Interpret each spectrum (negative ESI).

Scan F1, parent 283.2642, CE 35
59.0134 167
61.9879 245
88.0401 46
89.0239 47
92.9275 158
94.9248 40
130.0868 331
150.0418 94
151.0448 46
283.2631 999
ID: Ion formula C18H35O2-; adduct and structure open. Retention 404 s.

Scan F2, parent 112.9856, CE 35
40.0189 37
41.0029 11
68.9953 999 CF3- (CO2 lost)
112.9850 12 precursor
ID: [M-H]- of C2HF3O2; a weak lead is Trifluoroacetic acid, O=C(O)C(F)(F)F or something close to it. Class: Carboxylic acids and derivatives. Retention 404 s.
Structure candidates for C2HF3O2 [M-H]-, most likely first: Trifluoroacetic acid, O=C(O)C(F)(F)F 49% | not listed 51%

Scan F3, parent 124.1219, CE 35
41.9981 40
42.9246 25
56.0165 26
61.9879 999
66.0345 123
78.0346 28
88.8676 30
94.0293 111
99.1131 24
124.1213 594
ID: Unknown. Retention 403 s.

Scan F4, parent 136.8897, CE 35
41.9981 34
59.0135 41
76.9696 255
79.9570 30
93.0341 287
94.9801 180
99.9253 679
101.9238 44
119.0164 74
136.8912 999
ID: Reads as inorganic or metal-containing ion. Retention 403 s.

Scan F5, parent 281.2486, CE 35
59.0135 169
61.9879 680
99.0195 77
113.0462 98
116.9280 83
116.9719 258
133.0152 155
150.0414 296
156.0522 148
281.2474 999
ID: Tentative composition C18H33O2-. Much of the strong signal is not assigned to this ion. Retention 405 s.

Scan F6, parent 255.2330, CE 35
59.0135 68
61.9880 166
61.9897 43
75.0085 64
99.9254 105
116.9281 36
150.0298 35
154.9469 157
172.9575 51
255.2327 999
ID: Ion formula C16H31O2-; adduct and structure open. Retention 405 s.

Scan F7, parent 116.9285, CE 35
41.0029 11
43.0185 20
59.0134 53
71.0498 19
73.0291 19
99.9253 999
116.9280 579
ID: Reads as inorganic or metal-containing ion. A better scan would help confirm this. Retention 406 s.

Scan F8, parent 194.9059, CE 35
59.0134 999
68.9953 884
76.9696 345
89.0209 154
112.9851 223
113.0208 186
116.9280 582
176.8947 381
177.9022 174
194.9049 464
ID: Probably not a sample metabolite as such: iron adduct ion, FeC2H3O5S-. A better scan would help confirm this. Retention 403 s.

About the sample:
Organism or sample type: Homo sapiens
Mass spectrometer: Thermo Orbitrap Fusion Lumos Tribrid
Sample metadata: treatment: CD19 CAR T cell therapy; time: day 28 after CAR T infusion; method: HILIC negative; material: bone marrow serum; clinical group: leukemia, long-term responder to CD19 CAR T therapy; sample source: Bone marrow serum
Dataset: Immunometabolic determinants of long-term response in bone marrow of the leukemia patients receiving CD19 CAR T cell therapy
